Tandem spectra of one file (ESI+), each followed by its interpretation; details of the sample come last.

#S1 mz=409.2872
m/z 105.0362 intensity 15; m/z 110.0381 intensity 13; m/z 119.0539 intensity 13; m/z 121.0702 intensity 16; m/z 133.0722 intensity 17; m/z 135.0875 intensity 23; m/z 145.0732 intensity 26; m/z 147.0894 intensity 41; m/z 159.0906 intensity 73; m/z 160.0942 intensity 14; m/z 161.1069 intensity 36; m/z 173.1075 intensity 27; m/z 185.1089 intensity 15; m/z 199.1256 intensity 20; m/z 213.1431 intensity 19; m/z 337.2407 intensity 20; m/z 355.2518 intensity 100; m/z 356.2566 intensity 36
Small ions: 173.1075 C11H13N2+, 161.1069 C10H13N2+. Eluted at 4.1 min.

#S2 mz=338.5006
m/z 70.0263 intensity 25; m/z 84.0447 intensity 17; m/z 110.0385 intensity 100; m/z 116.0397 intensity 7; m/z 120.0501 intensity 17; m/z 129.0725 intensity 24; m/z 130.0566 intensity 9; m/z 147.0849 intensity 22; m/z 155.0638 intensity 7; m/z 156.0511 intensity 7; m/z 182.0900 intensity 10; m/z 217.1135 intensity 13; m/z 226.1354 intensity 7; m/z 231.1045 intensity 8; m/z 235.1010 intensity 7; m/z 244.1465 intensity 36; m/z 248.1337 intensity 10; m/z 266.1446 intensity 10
Small ions: 84.0447 C4H6NO+. Eluted at 4.0 min.

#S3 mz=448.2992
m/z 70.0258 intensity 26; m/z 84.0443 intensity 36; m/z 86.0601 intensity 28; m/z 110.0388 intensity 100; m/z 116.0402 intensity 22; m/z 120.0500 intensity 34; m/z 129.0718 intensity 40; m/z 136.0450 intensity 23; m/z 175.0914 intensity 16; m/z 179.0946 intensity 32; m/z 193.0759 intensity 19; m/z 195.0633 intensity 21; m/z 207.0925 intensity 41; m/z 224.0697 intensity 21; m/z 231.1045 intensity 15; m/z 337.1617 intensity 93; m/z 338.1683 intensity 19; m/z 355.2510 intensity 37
Small ions: 86.0601 C4H8NO+, 84.0443 C4H6NO+. Eluted at 4.0 min.

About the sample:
Sample origin: Paenibacillus
MS platform: impact HD
Run details: time: 48 h; medium: BHI; treatment: coffee extract; material: bacterial culture extract
Title: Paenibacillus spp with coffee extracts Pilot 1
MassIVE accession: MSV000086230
